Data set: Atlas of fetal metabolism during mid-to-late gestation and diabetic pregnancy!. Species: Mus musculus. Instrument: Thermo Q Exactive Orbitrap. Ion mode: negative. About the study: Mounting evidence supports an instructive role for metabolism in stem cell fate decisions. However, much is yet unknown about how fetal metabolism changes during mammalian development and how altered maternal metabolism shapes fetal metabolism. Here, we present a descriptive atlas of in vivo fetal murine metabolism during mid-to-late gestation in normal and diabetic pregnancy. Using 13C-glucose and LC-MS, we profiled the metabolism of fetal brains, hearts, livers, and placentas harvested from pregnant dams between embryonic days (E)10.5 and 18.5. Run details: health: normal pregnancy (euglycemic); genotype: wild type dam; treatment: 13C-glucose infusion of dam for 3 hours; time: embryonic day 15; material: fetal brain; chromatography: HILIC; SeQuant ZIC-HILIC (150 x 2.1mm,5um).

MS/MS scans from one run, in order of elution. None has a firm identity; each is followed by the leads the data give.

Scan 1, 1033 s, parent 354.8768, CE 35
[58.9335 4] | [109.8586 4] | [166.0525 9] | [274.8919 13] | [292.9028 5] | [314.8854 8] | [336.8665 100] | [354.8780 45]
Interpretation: Likely inorganic or metal-containing ion. Confidence 0.80.

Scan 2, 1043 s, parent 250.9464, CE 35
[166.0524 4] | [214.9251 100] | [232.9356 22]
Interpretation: Likely inorganic or metal-containing ion. Confidence 0.80.

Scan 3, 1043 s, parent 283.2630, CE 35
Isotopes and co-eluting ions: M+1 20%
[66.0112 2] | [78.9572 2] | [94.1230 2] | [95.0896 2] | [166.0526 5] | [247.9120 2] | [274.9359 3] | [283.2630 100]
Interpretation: Ion formula probably C18H35O2-.

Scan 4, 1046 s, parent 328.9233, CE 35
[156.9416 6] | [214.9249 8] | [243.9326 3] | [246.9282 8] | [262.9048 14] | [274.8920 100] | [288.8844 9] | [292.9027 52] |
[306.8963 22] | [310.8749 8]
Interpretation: Likely inorganic or metal-containing ion. Confidence 0.80.

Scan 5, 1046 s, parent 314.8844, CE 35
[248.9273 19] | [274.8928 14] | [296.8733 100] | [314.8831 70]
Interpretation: Likely inorganic or metal-containing ion. A better scan would help confirm this. Confidence 0.78.

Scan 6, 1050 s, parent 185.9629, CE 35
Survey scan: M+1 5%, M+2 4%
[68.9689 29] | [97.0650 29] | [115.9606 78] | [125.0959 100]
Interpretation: Likely inorganic or metal-containing ion. A better scan would help confirm this. Confidence 0.78.

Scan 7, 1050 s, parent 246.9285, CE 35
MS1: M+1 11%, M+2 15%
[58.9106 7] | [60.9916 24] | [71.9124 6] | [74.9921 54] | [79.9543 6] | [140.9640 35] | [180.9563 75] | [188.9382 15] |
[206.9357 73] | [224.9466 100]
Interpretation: Likely inorganic or metal-containing ion. Confidence 0.80.

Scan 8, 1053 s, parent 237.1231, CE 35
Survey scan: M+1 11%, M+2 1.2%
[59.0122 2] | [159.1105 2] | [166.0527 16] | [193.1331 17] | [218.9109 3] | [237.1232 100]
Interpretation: Ion formula probably C12H17N2O3-.

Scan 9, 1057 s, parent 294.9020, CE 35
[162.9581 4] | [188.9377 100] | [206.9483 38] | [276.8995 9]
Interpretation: Likely inorganic or metal-containing ion. Confidence 0.80.

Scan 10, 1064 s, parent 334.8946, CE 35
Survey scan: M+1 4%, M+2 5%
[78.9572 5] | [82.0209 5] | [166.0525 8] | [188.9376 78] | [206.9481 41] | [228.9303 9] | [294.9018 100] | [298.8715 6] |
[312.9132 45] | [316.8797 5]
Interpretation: Likely inorganic or metal-containing ion. Confidence 0.80.

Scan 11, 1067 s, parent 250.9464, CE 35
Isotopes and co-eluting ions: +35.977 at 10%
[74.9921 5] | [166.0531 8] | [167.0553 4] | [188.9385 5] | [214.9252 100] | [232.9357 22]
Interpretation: Likely inorganic or metal-containing ion. Confidence 0.80.

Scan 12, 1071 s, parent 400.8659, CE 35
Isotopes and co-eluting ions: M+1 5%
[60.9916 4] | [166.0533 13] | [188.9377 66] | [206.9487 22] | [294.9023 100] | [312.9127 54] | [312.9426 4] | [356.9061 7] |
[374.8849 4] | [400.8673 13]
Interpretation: Likely inorganic or metal-containing ion. Confidence 0.80.

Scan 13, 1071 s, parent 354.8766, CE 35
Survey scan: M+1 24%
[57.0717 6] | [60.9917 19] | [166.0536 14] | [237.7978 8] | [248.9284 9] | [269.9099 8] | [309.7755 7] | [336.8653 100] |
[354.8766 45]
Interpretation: Likely inorganic or metal-containing ion. Confidence 0.80.

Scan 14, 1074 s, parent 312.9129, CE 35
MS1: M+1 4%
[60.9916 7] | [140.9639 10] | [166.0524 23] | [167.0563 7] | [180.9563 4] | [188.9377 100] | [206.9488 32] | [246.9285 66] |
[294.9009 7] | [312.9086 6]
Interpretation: Likely inorganic or metal-containing ion. Confidence 0.80.

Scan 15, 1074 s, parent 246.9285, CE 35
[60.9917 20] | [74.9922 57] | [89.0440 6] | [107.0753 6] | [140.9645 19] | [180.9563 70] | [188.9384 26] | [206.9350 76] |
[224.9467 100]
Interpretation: Likely inorganic or metal-containing ion. Confidence 0.80.

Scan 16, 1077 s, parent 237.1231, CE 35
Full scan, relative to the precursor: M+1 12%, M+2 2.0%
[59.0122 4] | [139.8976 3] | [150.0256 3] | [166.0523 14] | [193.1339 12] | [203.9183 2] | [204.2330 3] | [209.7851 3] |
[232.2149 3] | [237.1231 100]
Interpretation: Ion formula probably C12H17N2O3-. A better scan would help confirm this.

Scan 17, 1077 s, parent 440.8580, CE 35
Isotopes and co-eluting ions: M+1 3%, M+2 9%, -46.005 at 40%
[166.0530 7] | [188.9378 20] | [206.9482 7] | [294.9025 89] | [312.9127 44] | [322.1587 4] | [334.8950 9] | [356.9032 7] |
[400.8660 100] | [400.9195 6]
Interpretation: Likely inorganic or metal-containing ion. Confidence 0.80.

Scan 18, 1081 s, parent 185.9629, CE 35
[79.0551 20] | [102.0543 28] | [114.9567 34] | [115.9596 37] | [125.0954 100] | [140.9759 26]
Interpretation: Likely inorganic or metal-containing ion. Confidence 0.80.

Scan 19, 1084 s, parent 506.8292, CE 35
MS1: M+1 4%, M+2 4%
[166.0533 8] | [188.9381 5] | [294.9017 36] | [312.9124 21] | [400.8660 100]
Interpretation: Likely inorganic or metal-containing ion. Confidence 0.80.

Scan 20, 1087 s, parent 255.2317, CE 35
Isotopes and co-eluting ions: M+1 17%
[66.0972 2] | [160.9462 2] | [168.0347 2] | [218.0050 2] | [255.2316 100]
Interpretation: Ion formula C16H31O2-; adduct and structure open.

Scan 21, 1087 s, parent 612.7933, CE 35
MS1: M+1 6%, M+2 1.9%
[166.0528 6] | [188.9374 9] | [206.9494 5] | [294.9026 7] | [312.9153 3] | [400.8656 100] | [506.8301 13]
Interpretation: Likely inorganic or metal-containing ion. Confidence 0.80.

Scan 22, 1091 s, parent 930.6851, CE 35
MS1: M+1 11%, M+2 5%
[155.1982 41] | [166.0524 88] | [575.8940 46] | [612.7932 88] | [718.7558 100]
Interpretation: Ion formula probably C51H96NO13-. A better scan would help confirm this. Much of the strong signal is not assigned to this ion.

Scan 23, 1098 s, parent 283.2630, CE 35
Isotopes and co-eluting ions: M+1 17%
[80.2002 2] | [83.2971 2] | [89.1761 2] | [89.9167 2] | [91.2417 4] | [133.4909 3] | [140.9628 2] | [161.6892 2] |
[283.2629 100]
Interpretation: Ion formula C18H35O2-; adduct and structure open. A better scan would help confirm this.

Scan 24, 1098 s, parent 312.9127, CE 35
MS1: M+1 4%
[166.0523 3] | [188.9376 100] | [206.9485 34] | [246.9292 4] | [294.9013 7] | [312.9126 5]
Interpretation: Likely inorganic or metal-containing ion. Confidence 0.80.

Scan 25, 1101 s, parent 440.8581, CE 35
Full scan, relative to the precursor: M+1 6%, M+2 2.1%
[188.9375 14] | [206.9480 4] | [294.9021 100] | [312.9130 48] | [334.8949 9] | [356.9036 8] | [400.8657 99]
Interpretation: Likely inorganic or metal-containing ion. Confidence 0.80.

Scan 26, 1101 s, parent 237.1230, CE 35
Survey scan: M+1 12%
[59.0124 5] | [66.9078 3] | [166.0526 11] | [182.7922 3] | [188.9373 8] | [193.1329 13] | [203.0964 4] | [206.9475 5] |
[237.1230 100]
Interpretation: Ion formula probably C12H17N2O3-. A better scan would help confirm this.

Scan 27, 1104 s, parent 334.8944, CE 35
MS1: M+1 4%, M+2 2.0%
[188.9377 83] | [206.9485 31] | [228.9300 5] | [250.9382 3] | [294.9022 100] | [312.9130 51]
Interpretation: Likely inorganic or metal-containing ion. Confidence 0.80.

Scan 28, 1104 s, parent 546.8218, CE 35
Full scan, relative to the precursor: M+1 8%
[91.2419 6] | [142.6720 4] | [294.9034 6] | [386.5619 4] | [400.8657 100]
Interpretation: Likely inorganic or metal-containing ion. A better scan would help confirm this. Confidence 0.78.

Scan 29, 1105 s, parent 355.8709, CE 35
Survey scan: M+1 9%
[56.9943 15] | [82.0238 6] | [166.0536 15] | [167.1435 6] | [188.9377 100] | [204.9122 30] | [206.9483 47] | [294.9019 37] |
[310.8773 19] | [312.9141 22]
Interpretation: Likely inorganic or metal-containing ion. Confidence 0.80.

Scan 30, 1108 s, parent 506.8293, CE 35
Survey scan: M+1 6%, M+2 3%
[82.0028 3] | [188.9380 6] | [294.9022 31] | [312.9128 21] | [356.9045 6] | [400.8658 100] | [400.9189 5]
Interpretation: Likely inorganic or metal-containing ion. Confidence 0.80.

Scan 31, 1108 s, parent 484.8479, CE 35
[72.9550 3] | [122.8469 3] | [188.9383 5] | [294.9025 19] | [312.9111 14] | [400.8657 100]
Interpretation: Likely inorganic or metal-containing ion. Confidence 0.80.

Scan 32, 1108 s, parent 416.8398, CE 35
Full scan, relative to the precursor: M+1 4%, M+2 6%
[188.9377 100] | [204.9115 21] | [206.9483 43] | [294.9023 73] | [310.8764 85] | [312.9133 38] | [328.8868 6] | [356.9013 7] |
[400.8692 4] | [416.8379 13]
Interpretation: Likely inorganic or metal-containing ion. Confidence 0.80.

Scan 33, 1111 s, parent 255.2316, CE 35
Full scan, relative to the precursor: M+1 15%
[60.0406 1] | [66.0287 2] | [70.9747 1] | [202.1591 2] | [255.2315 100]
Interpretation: Ion formula C16H31O2-; adduct and structure open.

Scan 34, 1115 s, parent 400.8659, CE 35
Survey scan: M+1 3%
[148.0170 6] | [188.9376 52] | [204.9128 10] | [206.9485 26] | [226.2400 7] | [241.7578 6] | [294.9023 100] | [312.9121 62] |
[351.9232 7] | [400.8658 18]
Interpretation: Likely inorganic or metal-containing ion. Confidence 0.80.
